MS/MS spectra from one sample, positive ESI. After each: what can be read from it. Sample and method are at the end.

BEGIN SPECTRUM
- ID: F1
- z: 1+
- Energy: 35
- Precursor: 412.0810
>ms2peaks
156.0112 ... 100 "C6H6NO2S+"
108.0442 ... 41 "C6H6NO+"
92.0493 ... 39 "C6H6N+"
99.0551 ... 31 "C4H7N2O+"
111.0551 ... 16 "C5H7N2O+"
177.0659 ... 8 "C9H9N2O2+"
254.0596 ... 7
110.0599 ... 4 "C6H8NO+"
END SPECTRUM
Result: C16H18N3O8S+; most likely C16H17N3O8S as [M+H]+. No structure assigned. Observed at 6.6 min.
Candidates, with the chance of each: Cc1cc(N(C2=CC(O)C(O)C(C(=O)O)O2)S(=O)(=O)c2ccc(N)cc2)no1 as [M+H]+ (in silico) (10%) | Cc1cc(N(C2OC(C(=O)O)C(O)C(O)C2O)S(=O)(=O)c2ccc(N)cc2)no1 as [M+H-H2O]+ (8%) | something else (82%)

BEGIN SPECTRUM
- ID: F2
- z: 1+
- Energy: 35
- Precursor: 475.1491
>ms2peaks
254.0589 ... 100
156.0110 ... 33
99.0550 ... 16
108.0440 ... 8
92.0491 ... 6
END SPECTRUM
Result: Tentative formulas, best first: C18H27N4O9S+, score 0.50. The first would be C18H26N4O9S as [M+H]+. Under C18H27N4O9S+: fragment formulas: 156.0110 C6H6NO2S+, 108.0440 C6H6NO+, 99.0550 C4H7N2O+, 92.0491 C6H6N+. Observed at 6.6 min.

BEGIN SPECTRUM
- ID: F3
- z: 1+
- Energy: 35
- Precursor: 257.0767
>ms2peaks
99.0550 ... 100 "C4H7N2O+ (C6H6O5 lost)"
111.0549 ... 46 "C5H7N2O+ (C5H6O5 lost)"
75.0258 ... 21
93.0363 ... 16
84.0441 ... 14 "C4H6NO+ (C6H7NO5 lost)"
141.0656 ... 10 "C6H9N2O2+ (C4H4O4 lost)"
93.0568 ... 8
108.0443 ... 8 "C6H6NO+ (C4H7NO5 lost)"
82.0524 ... 7
93.0528 ... 6
81.0697 ... 6 "C6H9+ (C4H4N2O6 lost)"
109.1010 ... 6 "C8H13+ (C2N2O6 lost)"
153.0656 ... 6 "C7H9N2O2+ (C3H4O4 lost)"
126.0547 ... 6 "C6H8NO2+ (C4H5NO4 lost)"
125.0707 ... 6 "C6H9N2O+ (C4H4O5 lost)"
193.0602 ... 6 "C9H9N2O3+ (CH2O2 + H2O lost)"
98.0473 ... 5
92.0491 ... 5 "C6H6N+ (C4H7NO6 lost)"
229.8190 ... 5
257.0763 ... 4 "precursor"
71.0599 ... 4 "C3H7N2+ (C7H6O6 lost)"
55.0540 ... 4 "C4H7+"
END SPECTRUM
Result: Tentative composition C10H13N2O6+. Observed at 6.6 min.

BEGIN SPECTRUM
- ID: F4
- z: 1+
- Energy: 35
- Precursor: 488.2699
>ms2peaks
103.0386 ... 100 "C4H7O3+"
488.2682 ... 15 "precursor"
147.0650 ... 14 "C6H11O4+"
235.1173 ... 13 "C10H19O6+"
103.0751 ... 11 "C5H11O2+"
87.0438 ... 10 "C4H7O2+"
133.0855 ... 9 "C6H13O3+"
191.0913 ... 8 "C8H15O5+"
397.2074 ... 7
332.1342 ... 6
220.2010 ... 6
131.9762 ... 5
138.8536 ... 5
59.0490 ... 5 "C3H7O+"
283.0436 ... 5
246.2061 ... 5 "C13H28NO3+"
202.0480 ... 5
357.1344 ... 5
146.8971 ... 5
75.8726 ... 5
196.9765 ... 4
END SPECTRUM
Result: C20H42NO12+; most likely C20H38O12 as [M+NH4]+. No structure assigned. Likely class: Carboxylic acids and derivatives. Observed at 6.6 min.
Candidates for C20H38O12 [M+NH4]+, with the chance of each: CCOC(=O)COCCOCCOCCOCCOCCOCCOCCOCC(=O)O (in silico) (15%) | COC(=O)CCOCCOCCOCCOCCOCCOCCOCCOCC(=O)O (13%) | COC(=O)COCCOCCOCCOCCOCCOCCOCCOCC(=O)OC (4%) | CC(=O)OCCOCCOCCOCCOCCOCCOCCOCCOCC(=O)O (3%) | something else (65%)

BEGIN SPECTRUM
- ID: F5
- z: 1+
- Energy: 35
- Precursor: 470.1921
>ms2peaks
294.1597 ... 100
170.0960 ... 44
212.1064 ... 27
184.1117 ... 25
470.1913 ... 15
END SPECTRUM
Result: Precursor loses C6H8O6 to 294.1597. Tentative formulas, best first: C24H28N3O7+, score 0.69. The first would be C24H27N3O7 as [M+H]+. Under C24H28N3O7+: fragments: 294.1597 C18H20N3O+, 212.1064 C14H14NO+, 184.1117 C13H14N+, 170.0960 C12H12N+. Observed at 6.8 min.

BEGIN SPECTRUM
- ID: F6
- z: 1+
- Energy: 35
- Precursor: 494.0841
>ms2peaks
318.0516 ... 100 "C12H13N3NaO4S+ (C6H8O6 lost)"
494.0830 ... 20 "precursor"
END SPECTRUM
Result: C18H21N3NaO10S+; most likely C18H21N3O10S as [M+Na]+. No structure assigned. This ion alone may not settle the call. Observed at 6.8 min.

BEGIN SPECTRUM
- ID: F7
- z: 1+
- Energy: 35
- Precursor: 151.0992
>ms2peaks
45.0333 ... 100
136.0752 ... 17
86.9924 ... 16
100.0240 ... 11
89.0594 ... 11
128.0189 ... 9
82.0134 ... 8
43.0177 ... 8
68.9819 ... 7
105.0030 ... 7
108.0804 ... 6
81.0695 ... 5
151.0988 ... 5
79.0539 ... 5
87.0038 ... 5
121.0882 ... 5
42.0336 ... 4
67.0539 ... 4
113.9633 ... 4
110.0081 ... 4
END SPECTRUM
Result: Low-mass fragments fit 136.0752 C8H10NO+, 108.0804 C7H10N+, 81.0695 C6H9+, 79.0539 C6H7+. Observed at 7.0 min.

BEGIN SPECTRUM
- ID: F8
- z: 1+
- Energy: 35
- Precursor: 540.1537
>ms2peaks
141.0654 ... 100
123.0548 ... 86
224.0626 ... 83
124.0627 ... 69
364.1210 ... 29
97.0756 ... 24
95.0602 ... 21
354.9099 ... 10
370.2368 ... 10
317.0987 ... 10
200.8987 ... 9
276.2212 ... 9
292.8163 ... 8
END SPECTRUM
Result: Precursor loses C6H8O6 to 364.1210. Low-mass fragments fit 141.0654 C6H9N2O2+, 123.0548 C6H7N2O+, 97.0756 C5H9N2+, 95.0602 C5H7N2+. Observed at 7.0 min.

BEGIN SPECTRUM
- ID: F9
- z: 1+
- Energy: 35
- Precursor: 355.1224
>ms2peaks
149.0706 ... 100 "C8H9N2O+"
282.1233 ... 36 "C16H16N3O2+ (C2H3NS lost)"
121.0882 ... 27 "C8H11N+•"
355.1217 ... 26 "precursor"
297.1470 ... 22 "C17H19N3O2+•"
162.0783 ... 21 "C9H10N2O+•"
296.1392 ... 10 "C17H18N3O2+ (CHNS lost)"
280.1078 ... 5 "C16H14N3O2+ (C2H5NS lost)"
281.1154 ... 5
136.0752 ... 4 "C8H10NO+"
252.1127 ... 4 "C15H14N3O+ (C3H5NOS lost)"
END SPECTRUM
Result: Tentative composition C18H19N4O2S+. Observed at 7.0 min.

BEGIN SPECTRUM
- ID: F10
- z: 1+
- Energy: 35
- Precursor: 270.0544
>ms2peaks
108.0440 ... 100 "C6H6NO+ (C4H6N2O3S lost)"
109.0518 ... 89 "C6H7NO+•"
99.0550 ... 61 "C4H7N2O+ (C6H5NO3S lost)"
124.0389 ... 53 "C6H6NO2+ (C4H6N2O2S lost)"
80.0492 ... 33 "C5H6N+ (C5H6N2O4S lost)"
172.0056 ... 12 "C6H6NO3S+ (C4H6N2O lost)"
75.0258 ... 6 "C3H7S+ (C7H5N3O4 lost)"
110.0596 ... 5 "C6H8NO+ (C4H4N2O3S lost)"
END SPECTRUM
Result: Likely Sulfamethoxazole hydroxylamine, Cc1cc(NS(=O)(=O)c2ccc(NO)cc2)no1 (C10H11N3O4S, [M+H]+). Observed at 7.0 min.
Candidates for C10H11N3O4S [M+H]+, with the chance of each: Sulfamethoxazole hydroxylamine, Cc1cc(NS(=O)(=O)c2ccc(NO)cc2)no1 (78%) | Cc1cc(NS(=O)(=O)c2ccc(O)c(N)c2)no1 (10%) | Cc1cc(NS(=O)(=O)c2ccc(N)c(O)c2)no1 (10%) | something else (2%)

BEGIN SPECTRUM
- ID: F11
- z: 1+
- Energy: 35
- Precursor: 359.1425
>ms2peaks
178.0318 ... 100 "C9H8NOS+ (C10H15NO2 lost)"
150.0368 ... 21 "C8H8NS+"
58.0649 ... 7 "C3H8N+"
209.0739 ... 6 "C10H13N2OS+ (C9H10O2 lost)"
END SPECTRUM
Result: Tentatively Deacetyl-O-demethyldiltiazem, CN(C)CCN1C(=O)C(O)C(c2ccc(O)cc2)Sc2ccccc21 or a related isomer (C19H22N2O3S, [M+H]+). Observed at 7.1 min.
Candidates for C19H22N2O3S [M+H]+, with the chance of each: Deacetyl-O-demethyldiltiazem, CN(C)CCN1C(=O)C(O)C(c2ccc(O)cc2)Sc2ccccc21 (30%) | CNCCN1C(=O)C(O)C(c2ccc(OC)cc2)Sc2ccccc21 (10%) | something else (60%)

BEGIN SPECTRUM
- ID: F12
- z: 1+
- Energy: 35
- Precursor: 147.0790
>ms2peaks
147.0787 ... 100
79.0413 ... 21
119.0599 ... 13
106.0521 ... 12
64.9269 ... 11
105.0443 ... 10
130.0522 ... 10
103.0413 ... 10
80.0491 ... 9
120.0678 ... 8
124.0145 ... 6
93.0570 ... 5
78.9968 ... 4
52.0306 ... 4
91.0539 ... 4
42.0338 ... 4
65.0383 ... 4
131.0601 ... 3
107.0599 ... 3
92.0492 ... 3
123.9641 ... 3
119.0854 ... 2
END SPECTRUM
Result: Precursor loses NH3 to 130.0522, HCN to 120.0678. Low-mass fragments fit 131.0601 C8H7N2+, 119.0854 C9H11+, 119.0599 C7H7N2+, 107.0599 C6H7N2+, 105.0443 C6H5N2+, 92.0492 C6H6N+, 91.0539 C7H7+, 80.0491 C5H6N+, 65.0383 C5H5+. Observed at 7.3 min.

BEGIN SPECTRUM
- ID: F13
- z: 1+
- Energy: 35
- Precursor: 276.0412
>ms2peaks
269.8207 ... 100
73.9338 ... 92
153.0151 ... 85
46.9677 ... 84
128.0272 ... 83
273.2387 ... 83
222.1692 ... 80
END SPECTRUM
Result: Composition C10H11N3NaO3S+; not identified further. This ion alone may not settle the call. Much of the strong signal is not assigned to this ion. Observed at 7.3 min.

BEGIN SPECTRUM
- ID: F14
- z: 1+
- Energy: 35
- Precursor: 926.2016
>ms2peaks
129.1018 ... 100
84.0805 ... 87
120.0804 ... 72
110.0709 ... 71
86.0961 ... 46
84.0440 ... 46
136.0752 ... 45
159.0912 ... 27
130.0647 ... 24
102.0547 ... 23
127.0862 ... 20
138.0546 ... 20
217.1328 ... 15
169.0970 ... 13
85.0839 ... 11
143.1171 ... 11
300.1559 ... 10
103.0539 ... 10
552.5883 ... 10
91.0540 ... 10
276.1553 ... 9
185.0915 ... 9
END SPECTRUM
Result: Low-mass fragments fit 169.0970 C8H13N2O2+, 159.0912 C10H11N2+, 143.1171 C7H15N2O+, 138.0546 C7H8NO2+, 136.0752 C8H10NO+, 130.0647 C9H8N+, 129.1018 C6H13N2O+, 127.0862 C6H11N2O+, 120.0804 C8H10N+, 110.0709 C5H8N3+, 103.0539 C8H7+, 102.0547 C4H8NO2+, 91.0540 C7H7+, 86.0961 C5H12N+, 84.0805 C5H10N+, 84.0440 C4H6NO+. The spectrum may be mixed. Observed at 7.3 min.

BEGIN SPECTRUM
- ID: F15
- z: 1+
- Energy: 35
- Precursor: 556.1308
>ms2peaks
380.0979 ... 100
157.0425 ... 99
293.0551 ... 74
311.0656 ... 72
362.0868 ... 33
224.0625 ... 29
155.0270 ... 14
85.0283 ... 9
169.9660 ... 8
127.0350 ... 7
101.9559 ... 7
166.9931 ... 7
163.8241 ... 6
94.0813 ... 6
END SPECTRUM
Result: Precursor loses C6H8O6 to 380.0979. Low-mass fragments fit 85.0283 C4H5O2+. Observed at 7.3 min.

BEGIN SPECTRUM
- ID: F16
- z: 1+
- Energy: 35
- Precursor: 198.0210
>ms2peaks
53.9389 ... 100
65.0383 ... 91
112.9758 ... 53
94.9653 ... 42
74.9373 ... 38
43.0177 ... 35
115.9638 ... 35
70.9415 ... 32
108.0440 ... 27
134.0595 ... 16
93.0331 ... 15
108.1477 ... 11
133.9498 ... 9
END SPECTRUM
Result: Low-mass fragments fit 108.0440 C6H6NO+, 93.0331 C6H5O+, 65.0383 C5H5+, 43.0177 C2H3O+. Observed at 7.4 min.

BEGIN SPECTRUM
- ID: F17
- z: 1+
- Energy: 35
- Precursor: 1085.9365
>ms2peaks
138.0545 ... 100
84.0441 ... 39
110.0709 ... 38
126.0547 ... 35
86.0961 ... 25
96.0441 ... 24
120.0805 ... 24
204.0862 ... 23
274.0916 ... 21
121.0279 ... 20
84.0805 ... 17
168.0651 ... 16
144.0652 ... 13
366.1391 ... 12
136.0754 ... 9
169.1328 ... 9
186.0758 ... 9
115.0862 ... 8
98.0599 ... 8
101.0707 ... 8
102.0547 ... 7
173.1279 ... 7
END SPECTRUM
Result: Low-mass fragments fit 173.1279 C8H17N2O2+, 169.1328 C9H17N2O+, 168.0651 C8H10NO3+, 144.0652 C6H10NO3+, 138.0545 C7H8NO2+, 136.0754 C8H10NO+, 126.0547 C6H8NO2+, 120.0805 C8H10N+, 115.0862 C5H11N2O+, 110.0709 C5H8N3+, 102.0547 C4H8NO2+, 101.0707 C4H9N2O+, 98.0599 C5H8NO+, 96.0441 C5H6NO+, 86.0961 C5H12N+, 84.0805 C5H10N+, 84.0441 C4H6NO+. Observed at 7.4 min.

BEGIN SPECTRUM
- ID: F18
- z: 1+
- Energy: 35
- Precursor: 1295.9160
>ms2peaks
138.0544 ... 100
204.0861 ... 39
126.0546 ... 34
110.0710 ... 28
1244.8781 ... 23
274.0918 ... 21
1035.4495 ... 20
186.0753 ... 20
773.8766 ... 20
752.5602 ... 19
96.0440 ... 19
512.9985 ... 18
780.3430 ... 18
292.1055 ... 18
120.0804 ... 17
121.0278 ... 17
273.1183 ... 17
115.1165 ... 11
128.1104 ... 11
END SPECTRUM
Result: Low-mass fragments fit 138.0544 C7H8NO2+, 126.0546 C6H8NO2+, 120.0804 C8H10N+, 110.0710 C5H8N3+, 96.0440 C5H6NO+. Observed at 7.4 min.

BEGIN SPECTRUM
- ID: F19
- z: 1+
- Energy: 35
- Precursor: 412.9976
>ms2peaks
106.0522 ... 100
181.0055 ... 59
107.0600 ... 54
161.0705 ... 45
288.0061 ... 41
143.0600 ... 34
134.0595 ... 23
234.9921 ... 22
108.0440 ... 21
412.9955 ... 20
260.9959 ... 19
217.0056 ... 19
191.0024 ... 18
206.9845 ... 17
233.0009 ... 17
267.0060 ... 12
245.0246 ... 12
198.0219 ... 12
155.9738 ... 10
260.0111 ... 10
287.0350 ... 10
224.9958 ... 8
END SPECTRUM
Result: Low-mass fragments fit 143.0600 C9H7N2+, 108.0440 C6H6NO+, 107.0600 C6H7N2+. Observed at 7.4 min.

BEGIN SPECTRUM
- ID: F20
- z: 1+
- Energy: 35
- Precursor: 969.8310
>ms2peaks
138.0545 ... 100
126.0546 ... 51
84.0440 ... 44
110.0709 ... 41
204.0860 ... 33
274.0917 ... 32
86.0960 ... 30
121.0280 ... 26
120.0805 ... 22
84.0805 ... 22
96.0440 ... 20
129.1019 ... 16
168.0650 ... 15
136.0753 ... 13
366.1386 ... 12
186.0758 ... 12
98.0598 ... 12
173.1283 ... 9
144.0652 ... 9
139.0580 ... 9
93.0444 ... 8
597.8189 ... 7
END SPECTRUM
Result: Low-mass fragments fit 173.1283 C8H17N2O2+, 168.0650 C8H10NO3+, 144.0652 C6H10NO3+, 138.0545 C7H8NO2+, 136.0753 C8H10NO+, 129.1019 C6H13N2O+, 126.0546 C6H8NO2+, 120.0805 C8H10N+, 110.0709 C5H8N3+, 98.0598 C5H8NO+, 96.0440 C5H6NO+, 93.0444 C5H5N2+, 86.0960 C5H12N+, 84.0805 C5H10N+, 84.0440 C4H6NO+. Observed at 7.4 min.

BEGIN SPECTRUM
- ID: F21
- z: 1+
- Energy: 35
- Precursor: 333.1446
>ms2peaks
191.0810 ... 100 "C10H11N2O2+ (C7H10O3 lost)"
174.0910 ... 58 "C11H12NO+ (C6H9NO4 lost)"
136.0752 ... 46 "C8H10NO+ (C9H11NO4 lost)"
96.0441 ... 37 "C5H6NO+"
216.1014 ... 36 "C13H14NO2+ (C4H7NO3 lost)"
148.0753 ... 35 "C9H10NO+ (C8H11NO4 lost)"
215.1175 ... 28 "C13H15N2O+ (C4H6O4 lost)"
333.1438 ... 25 "precursor"
231.1121 ... 23 "C13H15N2O2+ (C4H6O3 lost)"
188.1061 ... 20 "C12H14NO+ (C5H7NO4 lost)"
190.0862 ... 18 "C11H12NO2+ (C6H9NO3 lost)"
188.0713 ... 18
110.0599 ... 18 "C6H8NO+"
162.0910 ... 17 "C10H12NO+ (C7H9NO4 lost)"
85.0646 ... 14 "C5H9O+"
101.0229 ... 12 "C4H5O3+"
146.0601 ... 12 "C9H8NO+ (C8H13NO4 lost)"
160.0753 ... 12 "C10H10NO+ (C7H11NO4 lost)"
144.0805 ... 10 "C10H10N+ (C7H11NO5 lost)"
161.0705 ... 10 "C9H9N2O+ (C8H12O4 lost)"
207.1627 ... 10
146.0962 ... 10 "C10H12N+ (C7H9NO5 lost)"
END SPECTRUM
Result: C17H21N2O5+; most likely C17H20N2O5 as [M+H]+. No structure assigned. Observed at 7.4 min.

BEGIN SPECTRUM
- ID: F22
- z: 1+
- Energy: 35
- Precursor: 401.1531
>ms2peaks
178.0316 ... 100 "C9H8NOS+"
150.0367 ... 16 "C8H8NS+"
207.0580 ... 5 "C10H11N2OS+ (C11H14O3 lost)"
137.0593 ... 4 "C8H9O2+"
END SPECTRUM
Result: Tentatively N-Desmethyl Diltiazem, CNCCN1C(=O)C(OC(C)=O)C(c2ccc(OC)cc2)Sc2ccccc21 or a related isomer (C21H24N2O4S, [M+H]+). Likely class: Benzothiazepines. Observed at 7.5 min.
Candidates for C21H24N2O4S [M+H]+, with the chance of each: N-Desmethyl Diltiazem, CNCCN1C(=O)C(OC(C)=O)C(c2ccc(OC)cc2)Sc2ccccc21 (44%) | something else (56%)

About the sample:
Species: Homo sapiens
Mass spectrometer: Thermo Orbitrap Fusion Lumos Tribrid
Treatment: CD19 CAR T cell therapy
Material: bone marrow serum
Time: day 28 after CAR T infusion
Clinical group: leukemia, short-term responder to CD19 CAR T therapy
Method: reversed-phase positive
This injection: outcome: Short term responders
Dataset: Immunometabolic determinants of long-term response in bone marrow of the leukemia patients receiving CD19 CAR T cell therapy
